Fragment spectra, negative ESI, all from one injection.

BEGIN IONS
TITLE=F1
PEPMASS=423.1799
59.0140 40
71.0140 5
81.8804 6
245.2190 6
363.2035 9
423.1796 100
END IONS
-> By mass alone: 71.0140 C3H3O2-, 59.0140 C2H3O2-. Ranked ion formulas (unconfirmed): C17H31N2O8S- (score 0.31, explains 86%); C18H32O9P- (score 0.11, explains 71%). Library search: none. Collision energy 27.5.

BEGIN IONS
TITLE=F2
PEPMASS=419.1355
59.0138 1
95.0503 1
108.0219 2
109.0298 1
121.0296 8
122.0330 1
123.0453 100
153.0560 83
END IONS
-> Ion C21H23O9-, likely [M-H]- of C21H24O9; structure open. Collision energy 27.5.
Assigned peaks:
  m/z 121.0296 C7H5O2-
  m/z 123.0453 C7H7O2-
  m/z 153.0560 C8H9O3-

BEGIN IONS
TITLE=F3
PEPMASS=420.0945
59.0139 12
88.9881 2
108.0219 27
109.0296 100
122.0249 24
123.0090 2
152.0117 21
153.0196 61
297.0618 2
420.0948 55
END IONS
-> By mass alone: 109.0296 C6H5O2-, 59.0139 C2H3O2-. Ranked ion formulas (unconfirmed): C19H18NO10- (score 0.48, explains 100%); C20H22NO5S2- (score 0.23, explains 100%). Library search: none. Collision energy 27.5.

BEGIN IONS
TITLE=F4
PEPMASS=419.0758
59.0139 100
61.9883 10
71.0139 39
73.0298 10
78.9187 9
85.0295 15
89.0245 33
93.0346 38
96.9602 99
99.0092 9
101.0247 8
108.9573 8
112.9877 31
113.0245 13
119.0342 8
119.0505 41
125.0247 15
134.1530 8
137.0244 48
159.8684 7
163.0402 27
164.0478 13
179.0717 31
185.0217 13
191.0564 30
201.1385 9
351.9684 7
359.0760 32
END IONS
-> Likely metal adduct ion. Collision energy 27.5.

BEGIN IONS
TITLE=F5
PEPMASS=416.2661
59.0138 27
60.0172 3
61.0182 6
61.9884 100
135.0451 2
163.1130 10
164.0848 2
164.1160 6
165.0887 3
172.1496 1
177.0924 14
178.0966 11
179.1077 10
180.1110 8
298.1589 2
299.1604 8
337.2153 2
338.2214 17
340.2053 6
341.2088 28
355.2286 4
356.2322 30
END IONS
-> By mass alone: 163.1130 C11H15O-, 59.0138 C2H3O2-. Ranked ion formulas (unconfirmed): C21H38NO7- (score 0.23, explains 43%). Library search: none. Collision energy 27.5.

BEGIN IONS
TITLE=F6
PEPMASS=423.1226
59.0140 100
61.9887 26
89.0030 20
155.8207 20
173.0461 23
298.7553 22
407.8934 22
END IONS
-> Ranked ion formulas (unconfirmed): C19H23N2O7S- (score 0.54, explains 64%). Under C19H23N2O7S-: fragment formulas: 173.0461 C7H9O5-, 59.0140 C2H3O2-. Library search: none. Collision energy 27.5.

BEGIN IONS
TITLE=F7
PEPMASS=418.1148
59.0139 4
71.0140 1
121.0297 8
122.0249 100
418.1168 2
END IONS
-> Ion formula probably C20H20NO9-. Collision energy 27.5.
Assigned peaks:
  m/z 121.0297 C7H5O2-
  m/z 122.0249 C6H4NO2-
  m/z 418.1168 precursor

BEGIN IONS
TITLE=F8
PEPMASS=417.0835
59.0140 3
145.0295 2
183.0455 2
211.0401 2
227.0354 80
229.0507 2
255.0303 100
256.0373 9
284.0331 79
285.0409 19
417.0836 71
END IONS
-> Likely Juglanin, O=c1c(OC2OC(CO)C(O)C2O)c(-c2ccc(O)cc2)oc2cc(O)cc(O)c12 or a close isomer (C20H18O10, [M-H]-). Class: Flavonoids. Collision energy 27.5.
Assigned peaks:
  m/z 227.0354 C13H7O4- (loss of C7H10O6)
  m/z 284.0331 C15H8O6-•
  m/z 285.0409 C15H9O6- (loss of C5H8O4)
  m/z 417.0836 precursor
Structure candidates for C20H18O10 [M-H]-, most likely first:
  Juglanin, O=c1c(OC2OC(CO)C(O)C2O)c(-c2ccc(O)cc2)oc2cc(O)cc(O)c12 20%
  Kaempferol-3-O-arabinoside, O=c1c(OC2OCC(O)C(O)C2O)c(-c2ccc(O)cc2)oc2cc(O)cc(O)c12 14%
  not listed 66%

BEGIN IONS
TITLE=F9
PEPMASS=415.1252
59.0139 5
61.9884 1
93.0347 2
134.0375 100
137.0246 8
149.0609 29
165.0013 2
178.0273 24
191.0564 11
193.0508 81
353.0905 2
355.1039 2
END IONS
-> Tentatively COc1cc(C=CC(=O)O)ccc1OC1OC(CO)C(O)C(O)C1O or a related isomer (C16H20O9, [M+CH3COO]-). Collision energy 27.5.
Assigned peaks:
  m/z 59.0139 C2H3O2-
  m/z 134.0375 C8H6O2-•
  m/z 137.0246 C7H5O3-
  m/z 149.0609 C9H9O2-
  m/z 178.0273 C9H6O4-•
  m/z 191.0564 C7H11O6-
  m/z 193.0508 C10H9O4-
Structure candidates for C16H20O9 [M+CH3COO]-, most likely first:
  COc1cc(C=CC(=O)O)ccc1OC1OC(CO)C(O)C(O)C1O 13%
  COc1ccc(C=CC(=O)O)cc1OC1OC(CO)C(O)C(O)C1O 3%
  not listed 84%

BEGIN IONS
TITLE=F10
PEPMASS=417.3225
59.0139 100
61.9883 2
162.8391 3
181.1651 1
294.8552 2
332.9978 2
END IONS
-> Ion formula probably C23H45O6-. Collision energy 27.5.
Assigned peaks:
  m/z 59.0139 C2H3O2-

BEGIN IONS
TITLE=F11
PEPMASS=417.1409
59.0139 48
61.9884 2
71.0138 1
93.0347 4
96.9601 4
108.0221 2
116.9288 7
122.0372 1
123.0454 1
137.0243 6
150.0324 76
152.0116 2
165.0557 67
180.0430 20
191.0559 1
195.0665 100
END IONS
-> Ion formula probably C18H25O11-. Collision energy 27.5.
Assigned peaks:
  m/z 59.0139 C2H3O2-
  m/z 137.0243 C7H5O3-
  m/z 150.0324 C8H6O3-•
  m/z 165.0557 C9H9O3-
  m/z 180.0430 C9H8O4-•
  m/z 195.0665 C10H11O4-
Structure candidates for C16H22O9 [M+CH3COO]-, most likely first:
  COc1cc(C(=O)CCO)ccc1OC1OC(CO)C(O)C(O)C1O 30%
  not listed 70%

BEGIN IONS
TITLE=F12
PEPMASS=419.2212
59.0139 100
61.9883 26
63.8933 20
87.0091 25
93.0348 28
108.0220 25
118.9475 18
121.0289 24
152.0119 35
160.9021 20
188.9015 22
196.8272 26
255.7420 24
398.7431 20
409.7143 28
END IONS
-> By mass alone: 93.0348 C6H5O-, 87.0091 C3H3O3-, 59.0139 C2H3O2-. Often a marker: 93.0348 (phenolate); isomers are possible. No formula scored well. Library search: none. Collision energy 27.5.

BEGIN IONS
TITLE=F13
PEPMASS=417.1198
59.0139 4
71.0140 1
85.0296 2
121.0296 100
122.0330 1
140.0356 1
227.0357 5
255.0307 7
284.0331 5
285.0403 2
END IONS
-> Ranked ion formulas (unconfirmed): C21H21O9- (score 0.89, explains 92%). The first would be C21H22O9 as [M-H]-. Under C21H21O9-: fragments: 227.0357 C13H7O4-, 121.0296 C7H5O2-, 59.0139 C2H3O2-. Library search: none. Collision energy 27.5.

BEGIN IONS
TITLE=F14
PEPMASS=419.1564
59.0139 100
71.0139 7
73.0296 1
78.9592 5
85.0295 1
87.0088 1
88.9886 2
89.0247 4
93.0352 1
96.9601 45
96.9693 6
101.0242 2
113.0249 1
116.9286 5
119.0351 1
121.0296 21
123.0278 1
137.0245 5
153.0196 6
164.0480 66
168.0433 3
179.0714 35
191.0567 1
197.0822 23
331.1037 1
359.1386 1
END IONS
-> Ion C18H27O11-, likely [M+CH3COO]- of C16H24O9; structure open. Collision energy 27.5.
Assigned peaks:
  m/z 59.0139 C2H3O2-
  m/z 71.0139 C3H3O2-
  m/z 89.0247 C3H5O3-
  m/z 121.0296 C7H5O2-
  m/z 137.0245 C7H5O3-
  m/z 153.0196 C7H5O4-
  m/z 164.0480 C9H8O3-•
  m/z 179.0714 C10H11O3-
  m/z 197.0822 C10H13O4-
Structure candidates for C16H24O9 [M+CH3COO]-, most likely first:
  COc1cc(C(O)C(C)O)ccc1OC1OC(CO)C(O)C(O)C1O (in silico) 17%
  not listed 83%

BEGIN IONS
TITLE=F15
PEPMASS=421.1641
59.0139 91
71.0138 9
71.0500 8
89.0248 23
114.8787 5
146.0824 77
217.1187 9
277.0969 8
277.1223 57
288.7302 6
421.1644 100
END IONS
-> By mass alone: 146.0824 C6H12NO3-, 89.0248 C3H5O3-, 71.0500 C4H7O-, 71.0138 C3H3O2-, 59.0139 C2H3O2-. Often a marker: 89.0248 (lactate); isomers are possible. Ranked ion formulas (unconfirmed): C17H29N2O8S- (score 0.11, explains 83%). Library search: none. Collision energy 27.5.

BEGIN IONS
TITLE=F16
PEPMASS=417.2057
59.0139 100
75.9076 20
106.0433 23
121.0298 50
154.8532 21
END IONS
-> By mass alone: 59.0139 C2H3O2-. Ranked ion formulas (unconfirmed): C22H30ClN4O2- (score 0.16, explains 71%). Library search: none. Collision energy 27.5.

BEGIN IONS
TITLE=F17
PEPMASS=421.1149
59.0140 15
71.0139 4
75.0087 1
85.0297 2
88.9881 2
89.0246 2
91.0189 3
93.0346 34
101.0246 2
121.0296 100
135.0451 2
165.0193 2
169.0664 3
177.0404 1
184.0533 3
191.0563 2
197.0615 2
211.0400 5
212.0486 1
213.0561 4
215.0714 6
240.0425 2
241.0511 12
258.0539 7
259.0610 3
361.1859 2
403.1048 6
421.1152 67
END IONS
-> Ion C20H21O10-, likely [M-H]- of C20H22O10; structure open. Collision energy 27.5.
Assigned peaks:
  m/z 59.0140 C2H3O2-
  m/z 93.0346 C6H5O-
  m/z 121.0296 C7H5O2-
  m/z 211.0400 C13H7O3-
  m/z 215.0714 C13H11O3-
  m/z 241.0511 C14H9O4- (loss of C6H12O6)
  m/z 403.1048 C20H19O9- (loss of H2O)
  m/z 421.1152 precursor

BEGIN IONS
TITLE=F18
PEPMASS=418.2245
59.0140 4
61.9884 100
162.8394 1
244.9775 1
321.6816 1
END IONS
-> Ranked ion formulas (unconfirmed): C23H32NO6- (score 0.22, explains 80%). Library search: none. Collision energy 27.5.

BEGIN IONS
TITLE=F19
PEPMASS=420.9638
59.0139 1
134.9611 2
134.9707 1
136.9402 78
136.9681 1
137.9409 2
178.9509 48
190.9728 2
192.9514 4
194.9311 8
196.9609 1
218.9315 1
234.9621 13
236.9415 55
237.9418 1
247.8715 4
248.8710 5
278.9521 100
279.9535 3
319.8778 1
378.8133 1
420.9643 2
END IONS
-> Likely inorganic or metal-containing ion. Collision energy 27.5.

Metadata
Species named by the depositors: Prunus persica
Mass spectrometer: Q Exactive
Title: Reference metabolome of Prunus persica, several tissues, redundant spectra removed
